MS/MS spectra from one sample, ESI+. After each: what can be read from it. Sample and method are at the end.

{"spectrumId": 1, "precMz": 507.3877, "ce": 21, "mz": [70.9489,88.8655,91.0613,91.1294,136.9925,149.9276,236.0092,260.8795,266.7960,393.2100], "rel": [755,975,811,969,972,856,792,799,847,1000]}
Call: Ion formula probably C30H52NO5+. What was isolated is the M+1 isotope of that ion. Eluted at 21.9 min.

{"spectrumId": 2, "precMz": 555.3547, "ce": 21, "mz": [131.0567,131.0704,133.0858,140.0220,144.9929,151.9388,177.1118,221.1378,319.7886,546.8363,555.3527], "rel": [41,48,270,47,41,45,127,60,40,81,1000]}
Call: Not annotated. Eluted at 22.0 min.

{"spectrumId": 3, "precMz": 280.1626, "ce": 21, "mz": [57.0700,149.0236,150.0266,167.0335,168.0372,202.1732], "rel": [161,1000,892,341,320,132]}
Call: C16H23O4+; most likely C16H22O4 as [M+H]+. No structure assigned. What was isolated is the M+1 isotope of that ion. Eluted at 22.1 min.

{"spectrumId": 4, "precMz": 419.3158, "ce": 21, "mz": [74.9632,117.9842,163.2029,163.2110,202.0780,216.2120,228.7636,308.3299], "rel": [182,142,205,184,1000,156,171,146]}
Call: Ion formula probably C26H43O4+. This scan alone may not settle the call. Much of the strong signal is not assigned to this ion. Eluted at 22.4 min.

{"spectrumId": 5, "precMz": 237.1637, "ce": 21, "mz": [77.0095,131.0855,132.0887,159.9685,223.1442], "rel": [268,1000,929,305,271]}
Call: The ion is C18H21+. This scan alone may not settle the call. Much of the strong signal is not assigned to this ion. Eluted at 22.7 min.

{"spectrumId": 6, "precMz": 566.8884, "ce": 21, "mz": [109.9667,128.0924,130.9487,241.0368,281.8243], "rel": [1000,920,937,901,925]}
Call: Likely inorganic or metal-containing ion. Eluted at 23.3 min.

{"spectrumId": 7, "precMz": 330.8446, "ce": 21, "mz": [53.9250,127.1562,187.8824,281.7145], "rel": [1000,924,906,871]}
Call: Likely inorganic or metal-containing ion. Eluted at 23.7 min.

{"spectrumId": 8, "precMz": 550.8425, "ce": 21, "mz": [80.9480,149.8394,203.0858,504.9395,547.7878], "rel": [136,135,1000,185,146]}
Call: Likely inorganic or metal-containing ion. Eluted at 24.4 min.

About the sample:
Source: Homo sapiens; human cytomegalovirus
Instrument: Thermo Orbitrap Exploris 240
Preparation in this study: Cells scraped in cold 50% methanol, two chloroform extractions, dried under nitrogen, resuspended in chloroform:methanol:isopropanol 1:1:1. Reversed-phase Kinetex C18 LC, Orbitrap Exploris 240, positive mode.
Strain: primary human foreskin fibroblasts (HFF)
Treatment: HCMV infection with phosphonoacetic acid
Dose: 100 ug/mL
Method: positive mode, reversed phase C18
Time: 72 hours post infection
Material: cultured primary fibroblast cells
Dataset: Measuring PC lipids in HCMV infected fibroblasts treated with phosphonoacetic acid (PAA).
